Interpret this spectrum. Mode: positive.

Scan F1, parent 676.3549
(70.0656 27) = C4H8N+,(72.0812 11) = C4H10N+,(84.0447 9) = C4H6NO+,(86.0967 100) = C5H12N+
(110.0716 7) = C5H8N3+,(129.1024 8),(174.0876 13) = C6H12N3O3+,(184.0720 9) = C7H10N3O3+
(202.0822 18) = C7H12N3O4+,(215.1398 8) = C10H19N2O3+,(243.1345 8) = C11H19N2O4+,(297.1568 16) = C13H21N4O4+
(315.1664 32),(344.1815 7) = C15H26N3O6+
Annotation?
Best ion formula, uncertain: C33H50N5O10+. Confidence 0.52. Retention 2.7 min.

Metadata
Organism or sample type: Mus musculus
Acquired on: Q Exactive
Study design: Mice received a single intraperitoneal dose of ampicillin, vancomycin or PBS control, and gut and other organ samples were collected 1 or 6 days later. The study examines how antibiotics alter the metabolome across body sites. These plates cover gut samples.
Sample: extract: methanol-water (1:1); method: reverse phase C18, positive ESI, Q Exactive
Project: ABX 3D Mouse Plates 1-16
Accession: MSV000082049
